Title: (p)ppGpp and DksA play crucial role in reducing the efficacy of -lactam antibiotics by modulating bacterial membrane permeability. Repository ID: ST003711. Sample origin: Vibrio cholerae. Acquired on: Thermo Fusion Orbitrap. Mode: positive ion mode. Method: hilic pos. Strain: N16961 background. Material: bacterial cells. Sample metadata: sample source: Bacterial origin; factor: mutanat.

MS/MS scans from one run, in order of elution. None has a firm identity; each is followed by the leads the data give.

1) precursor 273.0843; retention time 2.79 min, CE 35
strong (>30%): 137.0463 [C5H5N4O+]
medium (5-30%): 233.8913 114.8934 114.0919 112.8960
weak (<5%): 159.0952 157.0213 118.9773 108.0118 88.9200 83.9914 71.0858
Result: Ion formula C10H9N8O2+; adduct and structure open. A better scan would help confirm this. (p = 0.96)

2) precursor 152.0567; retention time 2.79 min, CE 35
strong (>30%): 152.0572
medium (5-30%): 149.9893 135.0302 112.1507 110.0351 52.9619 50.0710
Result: Ion formula probably C5H6N5O+.

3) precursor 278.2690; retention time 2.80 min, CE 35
strong (>30%): 103.0759 [C5H11O2+] 85.1016 [C6H13+] 59.0495 [C3H7O+] 57.0702 [C4H9+]
medium (5-30%): 219.0574 121.0864 [C5H13O3+] 71.0860 [C5H11+]
weak (<5%): 148.9839
Result: Tentatively 1-[2-(2-methoxyethoxy)ethoxy]decane, CCCCCCCCCCOCCOCCOC or a related isomer (C15H32O3, [M+NH4]+). Likely class: Organooxygen compounds. (p = 0.52).
Possible structures for C15H32O3 [M+NH4]+ (probability): 1-[2-(2-methoxyethoxy)ethoxy]decane, CCCCCCCCCCOCCOCCOC (0.52); 2-(1-decoxypropan-2-yloxy)ethanol, CCCCCCCCCCOCC(C)OCCO (0.04); none of these (0.44)

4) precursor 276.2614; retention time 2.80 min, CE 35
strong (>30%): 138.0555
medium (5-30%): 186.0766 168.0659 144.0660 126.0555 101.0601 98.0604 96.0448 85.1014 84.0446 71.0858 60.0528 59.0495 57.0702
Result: Ion formula C16H35O3+; adduct and structure open. What was isolated is the M+1 isotope of that ion. The spectrum may be mixed.

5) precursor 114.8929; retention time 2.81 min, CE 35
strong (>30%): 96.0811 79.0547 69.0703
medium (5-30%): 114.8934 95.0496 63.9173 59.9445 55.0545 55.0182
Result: No formula scored well. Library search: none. The spectrum may be mixed.

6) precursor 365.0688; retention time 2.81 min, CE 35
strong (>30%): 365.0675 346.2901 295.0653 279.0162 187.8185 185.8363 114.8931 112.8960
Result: Likely inorganic or metal-containing ion. (p = 0.65)

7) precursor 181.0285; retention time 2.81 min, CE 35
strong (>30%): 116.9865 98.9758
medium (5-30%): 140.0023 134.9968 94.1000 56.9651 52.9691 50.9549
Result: Likely inorganic or metal-containing ion. (p = 0.80)

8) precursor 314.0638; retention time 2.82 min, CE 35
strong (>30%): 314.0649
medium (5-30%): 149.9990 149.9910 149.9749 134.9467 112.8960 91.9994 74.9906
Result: Ion formula C11H17KNO7+; adduct and structure open. Another ion of the same compound would help confirm this.

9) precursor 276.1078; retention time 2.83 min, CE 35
strong (>30%): 138.0555 [C7H8NO2+]
medium (5-30%): 186.0768 [C8H12NO4+ (C3H6O3 lost)] 168.0661 [C8H10NO3+] 144.0661 [C6H10NO3+] 126.0554 [C6H8NO2+] 109.0291 [C6H5O2+] 98.0606 [C5H8NO+] 96.0449 [C5H6NO+] 85.1016 [C6H13+] 84.0448 [C4H6NO+] 71.0860 [C5H11+] 59.0495 [C3H7O+] 57.0703 [C4H9+]
Result: Likely N-Acetylmuramic Acid, CC(=O)NC1C(O)OC(CO)C(O)C1OC(C)C(=O)O (C11H19NO8, [M+H-H2O]+). Likely class: Organooxygen compounds. (p = 0.80).
Possible structures (probability): N-Acetylmuramic Acid, CC(=O)NC1C(O)OC(CO)C(O)C1OC(C)C(=O)O as [M+H-H2O]+ (0.87); CC(=O)NC1C2COC(O2)C(O)C1OC(C)C(=O)O as [M+H]+ (0.03); none of these (0.10)

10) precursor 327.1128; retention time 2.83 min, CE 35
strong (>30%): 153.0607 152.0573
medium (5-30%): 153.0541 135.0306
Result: Ion formula probably C12H16N5O6+. What was isolated is the M+1 isotope of that ion. (p = 0.70)

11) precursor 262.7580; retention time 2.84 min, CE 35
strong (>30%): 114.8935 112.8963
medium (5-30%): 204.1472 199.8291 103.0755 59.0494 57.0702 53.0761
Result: Likely inorganic or metal-containing ion. A better scan would help confirm this. (p = 0.78) The spectrum may be mixed.

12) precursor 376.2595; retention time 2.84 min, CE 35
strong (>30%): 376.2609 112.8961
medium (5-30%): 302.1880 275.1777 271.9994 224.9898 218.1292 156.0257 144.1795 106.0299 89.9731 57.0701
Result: Ion formula C21H34N3O3+; adduct and structure open. A better scan would help confirm this.

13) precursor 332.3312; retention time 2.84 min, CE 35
strong (>30%): 332.3325 [C23H42N+ precursor] 91.0546 [C7H7+] 58.0654 [C3H8N+]
medium (5-30%): 240.2693 [C16H34N+ (C7H8 lost)] 86.9097 85.9312
Result: Likely Benzyl-dimethyl-tetradecylammonium, CCCCCCCCCCCCCC[N+](C)(C)Cc1ccccc1 or a close isomer (C23H42N, [M]+). Likely class: Benzene and substituted derivatives. (p = 0.76).
Possible structures for C23H42N [M]+ (probability): Benzyl-dimethyl-tetradecylammonium, CCCCCCCCCCCCCC[N+](C)(C)Cc1ccccc1 (0.76); benzyl-(2-ethyldodecyl)-dimethylazanium, CCCCCCCCCCC(CC)C[N+](C)(C)Cc1ccccc1 (0.03); benzyl-dimethyl-(2-methyltridecyl)azanium, CCCCCCCCCCCC(C)C[N+](C)(C)Cc1ccccc1 (0.03); none of these (0.18)

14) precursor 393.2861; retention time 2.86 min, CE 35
strong (>30%): 376.2608 [C21H34N3O3+ (NH3 lost)]
medium (5-30%): 302.1873 293.1868 [C16H25N2O3+] 112.8961 57.0702 [C4H9+]
Result: Tentatively CC(C)(C)C(=O)Nc1cc(NC(=O)C(C)(C)C)cc(NC(=O)C(C)(C)C)c1 (C21H33N3O3, [M+NH4]+). Likely class: Benzene and substituted derivatives. (p = 0.64).
Possible structures for C21H33N3O3 [M+NH4]+ (probability): CC(C)(C)C(=O)Nc1cc(NC(=O)C(C)(C)C)cc(NC(=O)C(C)(C)C)c1 (0.64); N-[3,5-bis(2-methylbutanoylamino)phenyl]-2-methylbutanamide, CCC(C)C(=O)Nc1cc(NC(=O)C(C)CC)cc(NC(=O)C(C)CC)c1 (0.05); none of these (0.31)

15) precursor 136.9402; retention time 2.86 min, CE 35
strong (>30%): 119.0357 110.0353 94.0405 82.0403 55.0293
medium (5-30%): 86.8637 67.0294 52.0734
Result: No formula scored well. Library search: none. The spectrum may be mixed.

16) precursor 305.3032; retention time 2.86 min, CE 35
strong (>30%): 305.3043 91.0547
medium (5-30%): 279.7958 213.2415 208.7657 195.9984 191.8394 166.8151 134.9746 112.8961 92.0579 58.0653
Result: Ion formula C21H38N+; adduct and structure open. What was isolated is the M+1 isotope of that ion.

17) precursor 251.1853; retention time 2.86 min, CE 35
strong (>30%): 59.0495 [C3H7O+]
medium (5-30%): 147.0636 117.0913 [C6H13O2+] 57.0337 [C3H5O+]
weak (<5%): 104.0794 81.8831
Result: Tentatively Tetrapropylene glycol, CC(O)COC(C)COC(C)COC(C)CO or a related isomer (C12H26O5, [M+H]+). Likely class: Organooxygen compounds. (p = 0.51).
Possible structures for C12H26O5 [M+H]+ (probability): Tetrapropylene glycol, CC(O)COC(C)COC(C)COC(C)CO (0.38); CC(O)COCC(C)OC(C)COCC(C)O (0.07); 1-[2-[2-(2-hydroxypropoxy)propoxy]propoxy]propan-2-ol, CC(O)COCC(C)OCC(C)OCC(C)O (0.06); 3-[3-[3-(3-hydroxypropoxy)propoxy]propoxy]propan-1-ol, OCCCOCCCOCCCOCCCO (0.04); none of these (0.45)

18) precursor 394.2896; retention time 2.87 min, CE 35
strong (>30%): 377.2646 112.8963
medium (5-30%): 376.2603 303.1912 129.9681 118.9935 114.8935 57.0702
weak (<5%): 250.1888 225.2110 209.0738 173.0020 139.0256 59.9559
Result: Ion formula probably C21H37N4O3+. What was isolated is the M+1 isotope of that ion.

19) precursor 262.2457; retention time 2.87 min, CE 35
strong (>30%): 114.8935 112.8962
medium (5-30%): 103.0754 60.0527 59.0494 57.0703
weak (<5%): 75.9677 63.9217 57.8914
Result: Ion formula C15H33O3+; adduct and structure open. What was isolated is the M+1 isotope of that ion. The spectrum may be mixed.

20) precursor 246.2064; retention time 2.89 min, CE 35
strong (>30%): 246.2071 [C13H28NO3+ precursor] 112.8962 102.0918 [C5H12NO+] 73.0287 [C3H5O2+]
medium (5-30%): 242.0879 163.1821 146.1180 [C7H16NO2+] 136.0626 123.1170 [C9H15+] 114.8933 106.0866 [C4H12NO2+] 85.0650 [C5H9O+] 84.0810 [C5H10N+] 62.0604 [C2H8NO+]
Result: C13H28NO3+; most likely C13H27NO3 as [M+H]+. No structure assigned. (p = 0.86).
Possible structures for C13H27NO3 [M+H]+ (probability): CC1(C)CC(O)CC(C)(C)N1CCOCCO (in silico) (0.14); CC1(C)CC(OCCO)CC(C)(C)N1CCO (0.06); CC1(C)CC(O)CC(C)(C)N1C(C)(O)CCO (0.04); none of these (0.76)

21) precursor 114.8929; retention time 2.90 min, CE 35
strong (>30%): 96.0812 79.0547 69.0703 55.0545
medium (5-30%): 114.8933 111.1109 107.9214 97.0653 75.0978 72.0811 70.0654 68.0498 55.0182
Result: No formula scored well. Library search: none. The spectrum may be mixed.

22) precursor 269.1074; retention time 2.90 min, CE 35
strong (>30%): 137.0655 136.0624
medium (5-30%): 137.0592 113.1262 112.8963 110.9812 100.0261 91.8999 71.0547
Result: Ion formula C10H14N5O4+; adduct and structure open. What was isolated is the M+1 isotope of that ion. (p = 0.95)

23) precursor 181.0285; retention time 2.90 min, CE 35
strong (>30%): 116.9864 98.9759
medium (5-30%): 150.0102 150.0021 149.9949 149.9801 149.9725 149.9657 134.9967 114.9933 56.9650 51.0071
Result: Likely inorganic or metal-containing ion. (p = 0.80)

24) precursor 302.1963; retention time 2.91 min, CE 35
strong (>30%): 302.1974 [C15H28NO5+ precursor] 202.1081 [C9H16NO4+] 145.0501 [C6H9O4+ (piece *CCOC(=O)CCC(=O)O)]
medium (5-30%): 162.0768 [C6H12NO4+] 102.0918 [C5H12NO+] 99.0446 [C5H7O2+] 85.0653 [C5H9O+] 84.0812 [C5H10N+ tetrahydropyridinium (piperidine type)] 81.0703 [C6H9+] 58.0655 [C3H8N+] 57.0703 [C4H9+]
weak (<5%): 123.1173 [C9H15+] 101.0238 [C4H5O3+ (piece *C(=O)CCC(=O)O)]
Result: Likely CC1(C)CC(O)CC(C)(C)N1CCOC(=O)CCC(=O)O (C15H27NO5, [M+H]+). (p = 0.72).
Possible structures for C15H27NO5 [M+H]+ (probability): CC1(C)CC(O)CC(C)(C)N1CCOC(=O)CCC(=O)O (0.72); none of these (0.28)

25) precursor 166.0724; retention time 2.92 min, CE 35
strong (>30%): 166.0731 [C6H8N5O+ precursor]
medium (5-30%): 149.0466 [C6H5N4O+ (NH3 lost)] 124.0508 [C5H6N3O+ (CH2N2 lost)] 120.0812
weak (<5%): 128.0457 61.9660
Result: Tentatively 7-MeG, Cn1cnc2nc(N)nc(O)c21 or a related isomer (C6H7N5O, [M+H]+). (p = 0.53).
Possible structures for C6H7N5O [M+H]+ (probability): 7-MeG, Cn1cnc2nc(N)nc(O)c21 (0.43); 9-Methylguanine, Cn1cnc2c(O)nc(N)nc21 (0.24); 1-Methylguanine, Cn1c(N)nc2nc[nH]c2c1=O (0.04); none of these (0.29)

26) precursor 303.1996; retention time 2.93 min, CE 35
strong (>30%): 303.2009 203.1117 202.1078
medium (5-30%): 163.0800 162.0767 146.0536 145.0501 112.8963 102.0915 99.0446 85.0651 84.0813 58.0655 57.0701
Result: Ion formula C15H28NO5+; adduct and structure open. What was isolated is the M+1 isotope of that ion. (p = 0.97)

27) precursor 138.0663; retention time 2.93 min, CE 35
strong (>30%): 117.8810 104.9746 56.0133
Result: Ion formula C6H8N3O+; adduct and structure open.

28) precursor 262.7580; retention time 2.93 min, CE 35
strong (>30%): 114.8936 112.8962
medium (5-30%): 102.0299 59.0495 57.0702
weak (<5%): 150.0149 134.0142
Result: Likely inorganic or metal-containing ion. A better scan would help confirm this. (p = 0.78) The spectrum may be mixed.

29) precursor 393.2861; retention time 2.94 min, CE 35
strong (>30%): 376.2609 [C21H34N3O3+ (NH3 lost)]
medium (5-30%): 302.1871 112.8963
weak (<5%): 292.2030 [C16H26N3O2+] 209.1294 [C11H17N2O2+] 57.0701 [C4H9+]
Result: Tentatively CC(C)(C)C(=O)Nc1cc(NC(=O)C(C)(C)C)cc(NC(=O)C(C)(C)C)c1 (C21H33N3O3, [M+NH4]+). Likely class: Benzene and substituted derivatives. (p = 0.65).
Possible structures for C21H33N3O3 [M+NH4]+ (probability): CC(C)(C)C(=O)Nc1cc(NC(=O)C(C)(C)C)cc(NC(=O)C(C)(C)C)c1 (0.65); N-[3,5-bis(2-methylbutanoylamino)phenyl]-2-methylbutanamide, CCC(C)C(=O)Nc1cc(NC(=O)C(C)CC)cc(NC(=O)C(C)CC)c1 (0.05); none of these (0.30)
